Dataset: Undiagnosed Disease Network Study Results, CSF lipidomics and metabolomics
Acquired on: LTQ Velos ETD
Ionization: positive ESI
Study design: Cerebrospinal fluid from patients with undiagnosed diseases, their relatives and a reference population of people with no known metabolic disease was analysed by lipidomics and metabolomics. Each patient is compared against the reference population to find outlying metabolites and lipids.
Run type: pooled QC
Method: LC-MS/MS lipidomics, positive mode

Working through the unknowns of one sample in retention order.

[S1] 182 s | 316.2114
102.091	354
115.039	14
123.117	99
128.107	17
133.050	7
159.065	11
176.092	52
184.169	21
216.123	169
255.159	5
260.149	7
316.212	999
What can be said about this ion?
Tentatively COC(=O)CCC(=O)OCCN1C(C)(C)CC(O)CC1(C)C (C16H29NO5, [M+H]+). Likely class: Fatty Acyls.
Fragment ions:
- 102.091 = C5H12NO+
- 123.117 = C9H15+ loss of C7H15NO5
- 128.107 = C7H14NO+ loss of C9H16O4
- 176.092 = C7H14NO4+ loss of C9H16O
- 184.169 = C11H22NO+ loss of C5H8O4
- 216.123 = C10H18NO4+ loss of C6H12O
- 316.212 = precursor
Ranked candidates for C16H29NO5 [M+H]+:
- COC(=O)CCC(=O)OCCN1C(C)(C)CC(O)CC1(C)C: 0.62
- C=C(CC(=O)OC)OOCCN1C(C)(C)CC(O)CC1(C)C: 0.07
- COC(=O)CCC(=O)OCCN1C(C)(C)CCC(O)C1(C)C: 0.05
- other: 0.26

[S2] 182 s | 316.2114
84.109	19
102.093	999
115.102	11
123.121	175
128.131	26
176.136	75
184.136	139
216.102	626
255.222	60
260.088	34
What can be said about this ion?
Ion formula C16H30NO5+; adduct and structure open. A better scan would help confirm this.

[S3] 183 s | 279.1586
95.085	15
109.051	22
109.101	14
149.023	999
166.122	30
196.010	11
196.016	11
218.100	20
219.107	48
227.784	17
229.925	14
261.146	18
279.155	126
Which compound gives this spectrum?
C16H23O4+; most likely C16H22O4 as [M+H]+. No structure assigned.
Fragment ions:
- 149.023 = C8H5O3+ loss of C8H18O
Ranked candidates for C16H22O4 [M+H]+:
- Dibutyl phthalate, CCCCOC(=O)c1ccccc1C(=O)OCCCC: 0.30
- Diisobutyl phthalate, CC(C)COC(=O)c1ccccc1C(=O)OCC(C)C: 0.08
- MEHP, CCCCC(CC)COC(=O)c1ccccc1C(=O)O: 0.05
- Octyl hydrogen phthalate, CCCCCCCCOC(=O)c1ccccc1C(=O)O: 0.05
- other: 0.52

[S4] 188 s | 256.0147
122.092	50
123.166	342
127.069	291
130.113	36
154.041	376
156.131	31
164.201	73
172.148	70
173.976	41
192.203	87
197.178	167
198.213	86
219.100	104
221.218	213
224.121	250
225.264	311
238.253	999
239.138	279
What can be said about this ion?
Ion formula probably C9H8Cl2N5+. A better scan would help confirm this. Some main peaks are unassigned, so the spectrum may be mixed.

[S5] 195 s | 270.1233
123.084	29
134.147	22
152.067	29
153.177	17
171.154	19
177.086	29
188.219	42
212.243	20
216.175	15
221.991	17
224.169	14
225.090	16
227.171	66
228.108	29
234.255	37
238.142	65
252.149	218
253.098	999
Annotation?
C15H16N3O2+; most likely C15H15N3O2 as [M+H]+. No structure assigned.
Fragment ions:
- 253.098 = C15H13N2O2+ loss of NH3

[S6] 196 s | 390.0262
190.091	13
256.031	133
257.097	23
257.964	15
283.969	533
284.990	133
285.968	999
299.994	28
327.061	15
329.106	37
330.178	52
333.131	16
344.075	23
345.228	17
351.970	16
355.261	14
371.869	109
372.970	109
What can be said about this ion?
Not annotated.

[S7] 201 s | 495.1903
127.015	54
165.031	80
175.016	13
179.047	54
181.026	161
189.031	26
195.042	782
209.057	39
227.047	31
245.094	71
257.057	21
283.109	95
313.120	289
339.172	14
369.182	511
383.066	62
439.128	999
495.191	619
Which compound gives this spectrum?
Mass differences fit C4H8 to 439.128. Tentative formulas, best first: C21H37O9P2+ (100% of fragment height). Top candidate: [M+H]+ of C21H36O9P2. Assuming C21H37O9P2+: main product ions: 439.128 C17H29O9P2+, 383.066 C13H21O9P2+, 369.182 C19H30O5P+, 313.120 C15H22O5P+, 283.109 C14H20O4P+, 245.094 C11H18O4P+, 195.042 C6H12O5P+, 181.026 C5H10O5P+, 179.047 C6H12O4P+, 165.031 C5H10O4P+, 127.015 C2H8O4P+.

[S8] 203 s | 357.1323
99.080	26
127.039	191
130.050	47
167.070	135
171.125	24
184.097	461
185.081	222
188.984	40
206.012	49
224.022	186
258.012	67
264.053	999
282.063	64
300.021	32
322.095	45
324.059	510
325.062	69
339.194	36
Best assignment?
[M+NH4]+ of C12H21NO8S; probably topiramate, CC1(C)OC2COC3(COS(N)(=O)=O)OC(C)(C)OC3C2O1 or a near isomer.
Fragment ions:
- 127.039 = C6H7O3+
- 130.050 = C5H8NO3+
- 167.070 = C9H11O3+ loss of C3H14N2O5S
- 184.097 = C9H14NO3+ loss of C3H11NO5S
- 185.081 = C9H13O4+ loss of C3H12N2O4S
- 224.022 = C6H10NO6S+ loss of C6H15NO2
- 264.053 = C9H14NO6S+ loss of C3H11NO2
- 282.063 = C9H16NO7S+ loss of C3H9NO
- 322.095 = C12H20NO7S+ loss of H2O + NH3
Ranked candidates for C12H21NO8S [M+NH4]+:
- topiramate, CC1(C)OC2COC3(COS(N)(=O)=O)OC(C)(C)OC3C2O1: 0.89
- other: 0.11

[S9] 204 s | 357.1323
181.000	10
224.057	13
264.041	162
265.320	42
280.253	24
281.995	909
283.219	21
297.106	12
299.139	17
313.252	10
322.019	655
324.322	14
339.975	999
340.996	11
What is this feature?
Ion formula C12H25N2O8S+; adduct and structure open. A better scan would help confirm this. Some main peaks are unassigned, so the spectrum may be mixed.

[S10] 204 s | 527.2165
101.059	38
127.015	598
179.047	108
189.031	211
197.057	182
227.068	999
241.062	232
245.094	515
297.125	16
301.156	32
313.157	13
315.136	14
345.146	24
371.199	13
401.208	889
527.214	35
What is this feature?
C22H41O10P2+; most likely C22H40O10P2 as [M+H]+. No structure assigned.
Fragment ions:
- 127.015 = C2H8O4P+
- 179.047 = C6H12O4P+
- 189.031 = C7H10O4P+
- 197.057 = C6H14O5P+
- 227.068 = C7H16O6P+
- 241.062 = C11H14O4P+
- 245.094 = C11H18O4P+
- 401.208 = C20H34O6P+ loss of C2H7O4P
- 527.214 = precursor
Ranked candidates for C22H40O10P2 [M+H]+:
- COP(=O)(OC)OCC(CO)(CO)COP(=O)(OC)Oc1ccc(C(C)(C)C)cc1C(C)(C)C (in silico): 0.14
- other: 0.86

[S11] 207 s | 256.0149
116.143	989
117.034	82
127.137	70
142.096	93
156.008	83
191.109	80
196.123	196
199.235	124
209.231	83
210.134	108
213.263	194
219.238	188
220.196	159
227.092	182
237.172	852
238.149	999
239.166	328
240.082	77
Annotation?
Ion formula probably C9H8Cl2N5+. A better scan would help confirm this. Some main peaks are unassigned, so the spectrum may be mixed.

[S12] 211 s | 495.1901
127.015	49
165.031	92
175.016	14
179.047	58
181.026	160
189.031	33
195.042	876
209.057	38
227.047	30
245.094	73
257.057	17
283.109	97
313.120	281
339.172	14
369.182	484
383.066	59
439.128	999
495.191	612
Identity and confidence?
Mass differences fit C4H8 to 439.128. Tentative formulas, best first: C21H37O9P2+ (98% of fragment height). Top candidate: [M+H]+ of C21H36O9P2. Assuming C21H37O9P2+: fragment formulas: 439.128 C17H29O9P2+, 383.066 C13H21O9P2+, 369.182 C19H30O5P+, 313.120 C15H22O5P+, 283.109 C14H20O4P+, 245.094 C11H18O4P+, 195.042 C6H12O5P+, 181.026 C5H10O5P+, 179.047 C6H12O4P+, 165.031 C5H10O4P+, 127.015 C2H8O4P+.

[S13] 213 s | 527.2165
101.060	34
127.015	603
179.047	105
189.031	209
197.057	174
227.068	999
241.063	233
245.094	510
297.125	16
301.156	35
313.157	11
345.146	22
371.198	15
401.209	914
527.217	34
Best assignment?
C22H41O10P2+; most likely C22H40O10P2 as [M+H]+. No structure assigned.
Fragment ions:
- 127.015 = C2H8O4P+
- 179.047 = C6H12O4P+
- 189.031 = C7H10O4P+
- 197.057 = C6H14O5P+
- 227.068 = C7H16O6P+
- 241.063 = C11H14O4P+
- 245.094 = C11H18O4P+
- 401.209 = C20H34O6P+ loss of C2H7O4P
- 527.217 = precursor
Ranked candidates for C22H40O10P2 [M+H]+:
- COP(=O)(OC)OCC(CO)(CO)COP(=O)(OC)Oc1ccc(C(C)(C)C)cc1C(C)(C)C (in silico): 0.14
- other: 0.86

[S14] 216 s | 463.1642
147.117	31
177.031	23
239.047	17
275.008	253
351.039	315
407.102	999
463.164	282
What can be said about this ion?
Mass differences fit C4H8 to 407.102. Tentative formulas, best first: C20H33O8P2+ (100% of fragment height).

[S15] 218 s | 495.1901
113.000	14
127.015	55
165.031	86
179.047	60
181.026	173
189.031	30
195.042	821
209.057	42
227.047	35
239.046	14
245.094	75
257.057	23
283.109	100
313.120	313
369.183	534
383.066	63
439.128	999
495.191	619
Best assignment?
Mass differences fit C4H8 to 439.128. Tentative formulas, best first: C21H37O9P2+ (100% of fragment height). Top candidate: [M+H]+ of C21H36O9P2. Assuming C21H37O9P2+: assigned ions: 439.128 C17H29O9P2+, 383.066 C13H21O9P2+, 369.183 C19H30O5P+, 313.120 C15H22O5P+, 283.109 C14H20O4P+, 245.094 C11H18O4P+, 209.057 C7H14O5P+, 195.042 C6H12O5P+, 181.026 C5H10O5P+, 179.047 C6H12O4P+, 165.031 C5H10O4P+, 127.015 C2H8O4P+.

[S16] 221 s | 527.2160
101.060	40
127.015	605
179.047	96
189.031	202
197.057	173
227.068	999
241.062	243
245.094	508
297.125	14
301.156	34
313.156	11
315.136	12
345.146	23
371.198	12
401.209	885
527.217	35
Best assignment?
C22H41O10P2+; most likely C22H40O10P2 as [M+H]+. No structure assigned.
Fragment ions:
- 101.060 = C5H9O2+
- 127.015 = C2H8O4P+
- 179.047 = C6H12O4P+
- 189.031 = C7H10O4P+
- 197.057 = C6H14O5P+
- 227.068 = C7H16O6P+
- 241.062 = C11H14O4P+
- 245.094 = C11H18O4P+
- 401.209 = C20H34O6P+ loss of C2H7O4P
- 527.217 = precursor
Ranked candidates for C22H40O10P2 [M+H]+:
- COP(=O)(OC)OCC(CO)(CO)COP(=O)(OC)Oc1ccc(C(C)(C)C)cc1C(C)(C)C (in silico): 0.14
- other: 0.86

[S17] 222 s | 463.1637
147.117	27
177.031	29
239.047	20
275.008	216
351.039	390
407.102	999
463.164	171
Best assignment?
Mass differences fit C4H8 to 407.102. Tentative formulas, best first: C20H33O8P2+ (100% of fragment height).

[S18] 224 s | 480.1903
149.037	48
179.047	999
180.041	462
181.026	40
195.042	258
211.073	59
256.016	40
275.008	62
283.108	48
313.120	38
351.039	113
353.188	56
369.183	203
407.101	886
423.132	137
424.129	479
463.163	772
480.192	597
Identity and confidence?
Mass differences fit NH3 to 463.163, C4H8 to 424.129.

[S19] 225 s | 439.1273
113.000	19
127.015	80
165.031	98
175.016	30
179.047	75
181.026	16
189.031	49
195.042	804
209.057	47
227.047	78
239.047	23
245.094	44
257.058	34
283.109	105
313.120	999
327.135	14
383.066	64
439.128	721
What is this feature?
Tentative formulas, best first: C17H29O9P2+ (100% of fragment height); C22H25NaO6P+ (100% of fragment height).

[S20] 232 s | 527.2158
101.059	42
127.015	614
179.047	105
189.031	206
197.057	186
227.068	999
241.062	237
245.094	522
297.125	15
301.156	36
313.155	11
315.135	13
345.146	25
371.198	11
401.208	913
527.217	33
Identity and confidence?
C22H41O10P2+; most likely C22H40O10P2 as [M+H]+. No structure assigned.
Fragment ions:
- 101.059 = C5H9O2+
- 127.015 = C2H8O4P+
- 179.047 = C6H12O4P+
- 189.031 = C7H10O4P+
- 197.057 = C6H14O5P+
- 227.068 = C7H16O6P+
- 241.062 = C11H14O4P+
- 245.094 = C11H18O4P+
- 401.208 = C20H34O6P+ loss of C2H7O4P
- 527.217 = precursor
Ranked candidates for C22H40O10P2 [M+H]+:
- COP(=O)(OC)OCC(CO)(CO)COP(=O)(OC)Oc1ccc(C(C)(C)C)cc1C(C)(C)C (in silico): 0.14
- other: 0.86

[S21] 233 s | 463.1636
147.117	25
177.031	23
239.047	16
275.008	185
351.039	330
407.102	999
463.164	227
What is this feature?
Mass differences fit C4H8 to 407.102. Tentative formulas, best first: C20H33O8P2+ (100% of fragment height).

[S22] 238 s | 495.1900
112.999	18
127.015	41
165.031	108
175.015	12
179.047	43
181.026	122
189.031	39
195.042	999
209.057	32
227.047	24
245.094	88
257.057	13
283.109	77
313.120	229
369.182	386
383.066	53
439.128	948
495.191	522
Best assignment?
Mass differences fit C4H8 to 439.128. Tentative formulas, best first: C21H37O9P2+ (100% of fragment height). Top candidate: [M+H]+ of C21H36O9P2. Assuming C21H37O9P2+: fragments: 439.128 C17H29O9P2+, 383.066 C13H21O9P2+, 369.182 C19H30O5P+, 313.120 C15H22O5P+, 283.109 C14H20O4P+, 245.094 C11H18O4P+, 195.042 C6H12O5P+, 181.026 C5H10O5P+, 179.047 C6H12O4P+, 165.031 C5H10O4P+, 127.015 C2H8O4P+.

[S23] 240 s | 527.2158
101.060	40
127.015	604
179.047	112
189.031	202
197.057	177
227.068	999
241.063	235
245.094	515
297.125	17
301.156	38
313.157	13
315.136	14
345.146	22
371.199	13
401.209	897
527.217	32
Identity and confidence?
C22H41O10P2+; most likely C22H40O10P2 as [M+H]+. No structure assigned.
Fragment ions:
- 101.060 = C5H9O2+
- 127.015 = C2H8O4P+
- 179.047 = C6H12O4P+
- 189.031 = C7H10O4P+
- 197.057 = C6H14O5P+
- 227.068 = C7H16O6P+
- 241.063 = C11H14O4P+
- 245.094 = C11H18O4P+
- 401.209 = C20H34O6P+ loss of C2H7O4P
- 527.217 = precursor
Ranked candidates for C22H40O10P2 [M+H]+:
- COP(=O)(OC)OCC(CO)(CO)COP(=O)(OC)Oc1ccc(C(C)(C)C)cc1C(C)(C)C (in silico): 0.14
- other: 0.86

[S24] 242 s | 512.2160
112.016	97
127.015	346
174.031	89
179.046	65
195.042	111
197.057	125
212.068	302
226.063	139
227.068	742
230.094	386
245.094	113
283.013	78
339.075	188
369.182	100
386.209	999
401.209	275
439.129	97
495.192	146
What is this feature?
Tentative formulas, best first: C21H40NO9P2+ (94% of fragment height). Assuming C21H40NO9P2+: fragments: 495.192 C21H37O9P2+, 401.209 C20H34O6P+, 386.209 C19H33NO5P+, 369.182 C19H30O5P+, 339.075 C12H21O7P2+, 283.013 C8H13O7P2+, 245.094 C11H18O4P+, 230.094 C10H17NO3P+, 227.068 C7H16O6P+, 226.063 C10H13NO3P+, 212.068 C6H15NO5P+, 197.057 C6H14O5P+, 195.042 C6H12O5P+, 179.046 C6H12O4P+, 174.031 C6H9NO3P+, 127.015 C2H8O4P+.

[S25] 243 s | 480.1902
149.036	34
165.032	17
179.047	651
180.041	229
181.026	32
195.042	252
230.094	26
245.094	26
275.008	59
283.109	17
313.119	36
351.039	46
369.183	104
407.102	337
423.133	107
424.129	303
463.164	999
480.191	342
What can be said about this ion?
Mass differences fit NH3 to 463.164, C4H8 to 424.129.
